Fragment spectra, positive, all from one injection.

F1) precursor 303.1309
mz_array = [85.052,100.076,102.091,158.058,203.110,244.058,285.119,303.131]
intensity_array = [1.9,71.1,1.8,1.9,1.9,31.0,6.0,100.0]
label = ["","C5H10NO+","","","","C11H11NNaO4+ (C3H9N lost)","","precursor"]
Result: Tentative composition C14H20N2NaO4+. This scan alone may not settle the call. (p = 0.79). RT = 0.6 min

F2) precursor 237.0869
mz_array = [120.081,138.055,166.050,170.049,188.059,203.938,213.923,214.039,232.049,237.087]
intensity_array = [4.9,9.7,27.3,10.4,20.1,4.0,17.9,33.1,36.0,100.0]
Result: Ion formula C11H13N2O4+; adduct and structure open. This scan alone may not settle the call. RT = 0.6 min

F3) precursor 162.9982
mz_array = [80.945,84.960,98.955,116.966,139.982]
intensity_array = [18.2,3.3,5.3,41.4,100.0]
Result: Likely inorganic or metal-containing ion. (p = 0.80). RT = 0.7 min

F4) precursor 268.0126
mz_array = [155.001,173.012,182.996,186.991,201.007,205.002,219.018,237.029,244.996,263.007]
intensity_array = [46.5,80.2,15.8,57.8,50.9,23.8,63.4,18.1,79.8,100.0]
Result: Likely metal adduct ion. (p = 0.83). RT = 0.7 min

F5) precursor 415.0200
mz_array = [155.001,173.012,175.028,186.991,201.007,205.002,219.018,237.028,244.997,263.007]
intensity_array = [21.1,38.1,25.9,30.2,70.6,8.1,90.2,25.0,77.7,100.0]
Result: Likely metal adduct ion. (p = 0.69). RT = 0.7 min

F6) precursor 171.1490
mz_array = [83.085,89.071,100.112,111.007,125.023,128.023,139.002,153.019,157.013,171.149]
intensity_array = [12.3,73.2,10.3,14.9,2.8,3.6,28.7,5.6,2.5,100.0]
label = ["C6H11+ (C3H8N2O lost)","C3H9N2O+ (C6H10 lost)","C6H14N+ (C3H5NO lost)","","","","","","","precursor"]
Result: Ion C9H19N2O+, likely [M+H]+ of C9H18N2O; structure open. This scan alone may not settle the call. (p = 0.89). RT = 0.7 min

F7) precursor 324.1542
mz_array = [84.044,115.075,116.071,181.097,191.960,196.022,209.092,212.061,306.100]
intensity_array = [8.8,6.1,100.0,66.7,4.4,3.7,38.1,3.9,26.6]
label = ["C4H6NO+","C6H11O2+","C5H10NO2+","C9H13N2O2+","","","C10H13N2O3+","",""]
Result: Ion C15H22N3O5+, likely [M+H]+ of C15H21N3O5; structure open. (p = 0.85). RT = 0.8 min.
Chance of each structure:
0.16 O=C1CCC(C(=O)N2CCCC2C(=O)N2CCCC2C(=O)O)N1 as [M+H]+ (in silico)
0.04 Glu-Pro-Pro, NC(CCC(=O)O)C(=O)N1CCCC1C(=O)N1CCCC1C(=O)O as [M+H-H2O]+
0.80 none of these

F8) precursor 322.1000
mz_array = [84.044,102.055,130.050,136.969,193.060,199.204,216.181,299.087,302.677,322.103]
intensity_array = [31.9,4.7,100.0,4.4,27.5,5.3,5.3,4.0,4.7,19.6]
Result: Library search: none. No formula scored well. Low-mass fragments fit 130.050 C5H8NO3+, 84.044 C4H6NO+. RT = 0.8 min

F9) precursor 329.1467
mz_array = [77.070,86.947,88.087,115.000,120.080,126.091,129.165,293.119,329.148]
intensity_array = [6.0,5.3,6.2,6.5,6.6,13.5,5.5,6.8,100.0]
label = ["C2H9N2O+","","","C2H4NaO4+","C8H10N+","C7H12NO+","","","precursor"]
Result: Ion C16H22N2NaO4+, likely [M+Na]+ of C16H22N2O4; structure open. (p = 0.74). RT = 0.8 min

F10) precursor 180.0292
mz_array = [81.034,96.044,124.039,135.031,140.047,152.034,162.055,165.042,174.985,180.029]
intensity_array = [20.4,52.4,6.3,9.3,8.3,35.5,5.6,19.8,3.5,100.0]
label = ["C5H5O+ (C3HNO3 lost)","C5H6NO+ (C3O3 lost)","C6H6NO2+ (C2O2 lost)","C7H5NO2+•","","C7H6NO3+ (CO lost)","","","","precursor"]
Result: Ion formula C8H6NO4+; adduct and structure open. This scan alone may not settle the call. (p = 0.97). RT = 0.9 min.
Chance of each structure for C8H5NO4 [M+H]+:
0.26 7-hydroxy-4H-1,4-benzoxazine-2,3-dione, O=c1[nH]c2ccc(O)cc2oc1=O
0.74 none of these

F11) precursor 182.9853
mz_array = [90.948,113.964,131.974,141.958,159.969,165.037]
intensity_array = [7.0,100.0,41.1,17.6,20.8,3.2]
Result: Likely inorganic or metal-containing ion. (p = 0.80). RT = 0.9 min

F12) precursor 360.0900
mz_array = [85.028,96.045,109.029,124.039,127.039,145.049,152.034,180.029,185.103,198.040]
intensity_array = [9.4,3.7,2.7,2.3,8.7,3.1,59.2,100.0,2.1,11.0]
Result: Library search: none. Formula candidates: C18H18NO5S+ (score 0.67, explains 92%); C12H17F3NO8+ (score 0.32, explains 92%). Top candidate: [M+H]+ of C18H17NO5S. If C18H18NO5S+: main product ions: 198.040 C8H8NO5+, 180.029 C8H6NO4+, 152.034 C7H6NO3+, 127.039 C6H7O3+, 85.028 C4H5O2+. RT = 1.0 min

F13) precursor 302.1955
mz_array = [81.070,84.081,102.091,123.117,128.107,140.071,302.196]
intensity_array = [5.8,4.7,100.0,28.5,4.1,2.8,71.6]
label = ["C6H9+","C5H10N+","C5H12NO+","C9H15+","C7H14NO+","","precursor"]
Result: [M+H]+ of C15H27NO5; best candidate, uncertain: CC1(C)CC(OC(=O)CCC(=O)O)CC(C)(C)N1CCO. (p = 0.65). RT = 1.0 min.
Chance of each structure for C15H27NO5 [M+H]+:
0.65 CC1(C)CC(OC(=O)CCC(=O)O)CC(C)(C)N1CCO
0.05 CC1(C)CC(O)CC(C)(C)N1CCOC(=O)CCC(=O)O
0.04 CCON1C(C)(C)CC(OC(=O)CCC(=O)O)CC1(C)C
0.03 CC(O)N1C(C)(C)CC(OC(=O)CCC(=O)O)CC1(C)C
0.23 none of these

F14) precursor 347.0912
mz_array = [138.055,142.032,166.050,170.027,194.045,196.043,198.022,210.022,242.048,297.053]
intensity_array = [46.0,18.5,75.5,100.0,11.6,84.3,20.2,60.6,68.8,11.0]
label = ["C7H8NO2+","C6H8NOS+","C8H8NO3+","C7H8NO2S+","C9H8NO4+","C9H10NO2S+","C8H8NO3S+","C9H8NO3S+","C10H12NO4S+","C12H13N2O5S+ (CH6O2 lost)"]
Result: Ion C13H19N2O7S+, likely [M+H]+ of C13H18N2O7S; structure open. (p = 0.86). RT = 1.1 min

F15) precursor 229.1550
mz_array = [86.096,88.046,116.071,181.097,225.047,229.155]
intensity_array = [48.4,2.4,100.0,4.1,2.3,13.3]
label = ["C5H12N+","","C5H10NO2+","C9H13N2O2+ (C2H8O lost)","","precursor"]
Result: [M+H]+ of C11H20N2O3; a weak lead is H-Ile-Pro-OH, CCC(C)C(N)C(=O)N1CCCC1C(=O)O or something close to it. (p = 0.63). RT = 1.1 min.
Chance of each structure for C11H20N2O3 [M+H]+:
0.28 H-Ile-Pro-OH, CCC(C)C(N)C(=O)N1CCCC1C(=O)O
0.11 Leucylproline, CC(C)CC(N)C(=O)N1CCCC1C(=O)O
0.61 none of these

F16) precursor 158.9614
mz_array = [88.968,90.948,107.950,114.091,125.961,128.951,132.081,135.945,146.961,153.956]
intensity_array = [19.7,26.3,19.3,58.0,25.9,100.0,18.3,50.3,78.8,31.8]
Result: Likely inorganic or metal-containing ion. (p = 0.80). RT = 1.1 min

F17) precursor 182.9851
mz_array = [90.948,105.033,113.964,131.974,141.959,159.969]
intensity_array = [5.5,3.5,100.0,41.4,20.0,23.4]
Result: Likely inorganic or metal-containing ion. (p = 0.80). RT = 1.3 min

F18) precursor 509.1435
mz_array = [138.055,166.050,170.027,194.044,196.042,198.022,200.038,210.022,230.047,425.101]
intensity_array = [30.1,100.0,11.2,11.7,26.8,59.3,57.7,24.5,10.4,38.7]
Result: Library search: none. Formula candidates: C19H29N2O12S+ (score 0.10, explains 100%). RT = 1.3 min

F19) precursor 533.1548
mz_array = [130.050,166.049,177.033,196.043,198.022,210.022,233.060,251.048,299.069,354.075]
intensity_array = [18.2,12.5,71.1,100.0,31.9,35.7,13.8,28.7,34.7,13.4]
label = ["C5H8NO3+","C8H8NO3+","","C9H10NO2S+","C8H8NO3S+","C9H8NO3S+","","","C12H15N2O5S+","C14H16N3O6S+"]
Result: Ion C20H29N4O11S+, likely [M+H]+ of C20H28N4O11S; structure open. (p = 0.81). RT = 1.3 min

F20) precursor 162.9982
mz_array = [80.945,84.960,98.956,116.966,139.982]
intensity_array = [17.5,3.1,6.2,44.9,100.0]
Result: Likely inorganic or metal-containing ion. (p = 0.80). RT = 1.4 min

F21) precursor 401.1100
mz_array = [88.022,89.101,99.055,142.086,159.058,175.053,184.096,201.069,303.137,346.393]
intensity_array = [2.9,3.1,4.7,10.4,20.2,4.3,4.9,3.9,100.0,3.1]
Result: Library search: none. Formula candidates: C19H21N4O2S2+ (score 0.56, explains 86%). Top candidate: [M+H]+ of C19H20N4O2S2. If C19H21N4O2S2+: fragment formulas: 159.058 C6H11N2OS+, 142.086 C7H12NO2+, 99.055 C4H7N2O+. RT = 1.5 min

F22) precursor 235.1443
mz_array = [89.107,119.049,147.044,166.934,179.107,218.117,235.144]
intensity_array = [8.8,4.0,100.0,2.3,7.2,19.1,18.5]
label = ["C4H13N2+ (piece *NCCCCN)","C8H7O+ (piece *C=Cc1ccc(O)cc1)","C9H7O2+ coumaroyl acylium","","C11H15O2+ (C2H4N2 lost)","C13H16NO2+ (NH3 lost)","precursor"]
Result: Likely Coumaroyl putrescin, NCCCCNC(=O)C=Cc1ccc(O)cc1 (C13H18N2O2, [M+H]+). (p = 0.88). RT = 1.5 min.
Chance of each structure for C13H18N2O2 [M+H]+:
0.88 Coumaroyl putrescin, NCCCCNC(=O)C=Cc1ccc(O)cc1
0.12 none of these

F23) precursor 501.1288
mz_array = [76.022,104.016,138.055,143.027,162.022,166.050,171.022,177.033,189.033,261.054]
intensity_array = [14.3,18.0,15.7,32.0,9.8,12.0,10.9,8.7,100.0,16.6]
label = ["C2H6NS+","C3H6NOS+","C7H8NO2+","C5H7N2OS+","C5H8NO3S+","C8H8NO3+","","","",""]
Result: Tentative composition C19H25N4O10S+. (p = 0.64). RT = 1.5 min

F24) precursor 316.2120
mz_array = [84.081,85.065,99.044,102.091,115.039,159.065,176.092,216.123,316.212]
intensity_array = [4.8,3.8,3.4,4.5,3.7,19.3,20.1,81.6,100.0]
label = ["C5H10N+","C5H9O+","C5H7O2+","C5H12NO+","C5H7O3+","C7H11O4+","C7H14NO4+","C10H18NO4+","precursor"]
Result: [M+H]+ of C16H29NO5; best candidate, uncertain: COC(=O)CCC(=O)OCCN1C(C)(C)CC(O)CC1(C)C. (p = 0.66). RT = 1.5 min.
Chance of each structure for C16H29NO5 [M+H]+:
0.66 COC(=O)CCC(=O)OCCN1C(C)(C)CC(O)CC1(C)C
0.06 C=C(CC(=O)OC)OOCCN1C(C)(C)CC(O)CC1(C)C
0.03 COC(=O)CCC(=O)OCCN1C(C)(C)CCC(O)C1(C)C
0.25 none of these

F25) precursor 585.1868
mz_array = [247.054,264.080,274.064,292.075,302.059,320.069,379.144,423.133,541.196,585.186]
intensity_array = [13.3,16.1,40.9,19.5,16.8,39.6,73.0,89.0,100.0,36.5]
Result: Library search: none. Formula candidates: C32H29N2O9+ (score 0.24, explains 89%). Neutral losses: CO2 to 541.196, C6H10O5 to 423.133. RT = 1.5 min

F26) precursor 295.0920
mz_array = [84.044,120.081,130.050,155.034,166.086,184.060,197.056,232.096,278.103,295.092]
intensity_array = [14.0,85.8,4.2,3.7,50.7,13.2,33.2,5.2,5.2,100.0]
label = ["C4H6NO+","C8H10N+","C5H8NO3+","C7H7O4+","C9H12NO2+","C8H10NO4+","C8H9N2O4+ (C5H6O2 lost)","","","precursor"]
Result: Tentative composition C13H15N2O6+. (p = 0.65). RT = 1.6 min

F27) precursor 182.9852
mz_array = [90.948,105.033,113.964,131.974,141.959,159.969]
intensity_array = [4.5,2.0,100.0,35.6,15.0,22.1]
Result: Likely inorganic or metal-containing ion. (p = 0.80). RT = 1.6 min

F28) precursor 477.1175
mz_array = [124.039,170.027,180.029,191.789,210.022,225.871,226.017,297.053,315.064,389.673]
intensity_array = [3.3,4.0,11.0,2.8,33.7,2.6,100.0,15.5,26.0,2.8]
label = ["","C7H8NO2S+","C8H6NO4+","","C9H8NO3S+","","C9H8NO4S+","C12H13N2O5S+","C12H15N2O6S+",""]
Result: Ion C18H25N2O11S+, likely [M+H]+ of C18H24N2O11S; structure open. (p = 0.74). RT = 1.6 min

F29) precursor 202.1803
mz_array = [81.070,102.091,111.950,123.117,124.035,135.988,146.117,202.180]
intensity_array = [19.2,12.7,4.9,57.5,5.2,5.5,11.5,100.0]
label = ["C6H9+","C5H12NO+","","C9H15+ (C2H9NO2 lost)","","","C7H16NO2+ (C4H8 lost)","precursor"]
Result: Likely 4-Hydroxy-1-(2-hydroxyethyl)-2,2,6,6-tetramethylpiperidine, CC1(C)CC(O)CC(C)(C)N1CCO (C11H23NO2, [M+H]+). (p = 0.78). RT = 1.6 min.
Chance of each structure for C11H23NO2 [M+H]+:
0.78 4-Hydroxy-1-(2-hydroxyethyl)-2,2,6,6-tetramethylpiperidine, CC1(C)CC(O)CC(C)(C)N1CCO
0.05 1-(1-hydroxyethyl)-2,2,6,6-tetramethylpiperidin-4-ol, CC(O)N1C(C)(C)CC(O)CC1(C)C
0.17 none of these

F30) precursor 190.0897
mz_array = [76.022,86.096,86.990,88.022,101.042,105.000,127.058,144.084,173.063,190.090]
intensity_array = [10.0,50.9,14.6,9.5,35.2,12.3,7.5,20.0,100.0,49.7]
label = ["C2H6NS+","C5H12N+","C3H3OS+","C3H6NS+","C5H9S+ (C3H7NO2 lost)","C3H5O2S+ (C5H11N lost)","C7H11S+ (CH5NO2 lost)","C7H14NS+ (CH2O2 lost)","C8H13O2S+ (NH3 lost)","precursor"]
Result: [M+H]+ of C8H15NO2S; best candidate, uncertain: 2-(2-methylpropyl)-1,3-thiazolidine-4-carboxylic acid, CC(C)CC1NC(C(=O)O)CS1. (p = 0.68). RT = 1.7 min.
Chance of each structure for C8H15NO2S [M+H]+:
0.68 2-(2-methylpropyl)-1,3-thiazolidine-4-carboxylic acid, CC(C)CC1NC(C(=O)O)CS1
0.05 2-butan-2-yl-1,3-thiazolidine-4-carboxylic acid, CCC(C)C1NC(C(=O)O)CS1
0.27 none of these

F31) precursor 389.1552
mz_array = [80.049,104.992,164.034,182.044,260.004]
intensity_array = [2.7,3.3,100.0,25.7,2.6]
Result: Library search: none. Formula candidates: C16H25N2O9+ (score 0.83, explains 91%). If C16H25N2O9+: assigned ions: 182.044 C8H8NO4+, 164.034 C8H6NO3+. RT = 1.8 min

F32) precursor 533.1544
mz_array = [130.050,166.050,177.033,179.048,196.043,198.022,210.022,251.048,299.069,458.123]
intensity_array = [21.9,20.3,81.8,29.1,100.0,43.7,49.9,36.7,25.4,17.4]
label = ["C5H8NO3+","C8H8NO3+","","","C9H10NO2S+","C8H8NO3S+","C9H8NO3S+","","C12H15N2O5S+","C18H24N3O9S+ (C2H5NO2 lost)"]
Result: Ion C20H29N4O11S+, likely [M+H]+ of C20H28N4O11S; structure open. Likely class: Carboxylic acids and derivatives. (p = 0.81). RT = 1.8 min

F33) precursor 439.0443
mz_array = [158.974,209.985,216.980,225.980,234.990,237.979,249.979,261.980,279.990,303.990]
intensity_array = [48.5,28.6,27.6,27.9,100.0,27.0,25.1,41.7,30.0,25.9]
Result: Likely inorganic or metal-containing ion. (p = 0.80). RT = 1.8 min

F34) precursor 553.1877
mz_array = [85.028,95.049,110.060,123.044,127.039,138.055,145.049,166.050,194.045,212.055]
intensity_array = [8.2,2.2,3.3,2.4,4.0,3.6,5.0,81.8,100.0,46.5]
label = ["C4H5O2+","","","","","","C6H9O4+","C8H8NO3+","C9H8NO4+","C9H10NO5+"]
Result: [M+NH4]+ of C21H29NO15; a weak lead is DIBOA dihexose, COc1ccc2c(c1)OC(OC1OC(CO)C(O)C(OC3OC(CO)C(O)C(O)C3O)C1O)C(=O)N2O or something close to it. (p = 0.53). RT = 1.9 min.
Chance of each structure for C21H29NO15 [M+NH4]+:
0.26 DIBOA dihexose, COc1ccc2c(c1)OC(OC1OC(CO)C(O)C(OC3OC(CO)C(O)C(O)C3O)C1O)C(=O)N2O
0.13 COc1ccc2c(c1)OC(OC1OC(CO)C(O)C(O)C1O)C(=O)N2OC1OC(CO)C(O)C(O)C1O
0.05 COc1ccc2c(c1)OC(OC1OC(COC3OC(CO)C(O)C(O)C3O)C(O)C(O)C1O)C(=O)N2O (in silico)
0.03 COc1ccc2c(c1)OC(OC1OC(CO)C(OC3OC(CO)C(O)C(O)C3O)C(O)C1O)C(=O)N2O (in silico)
0.03 DIMBOA + O-Hex-Hex, COc1ccc2c(c1)OC(OC1OC(CO)C(O)C(O)C1OC1OC(CO)C(O)C(O)C1O)C(=O)N2O (in silico)
0.50 none of these

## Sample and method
Organism: Zea mays, Bacillus subtilis
MS platform: Q-Exactive
Preparation in this study: Plant tissue extracts analysed by untargeted LC-MS/MS on a Q-Exactive.
Material: root
Time: time point T3
Title: Corn Time Laps II
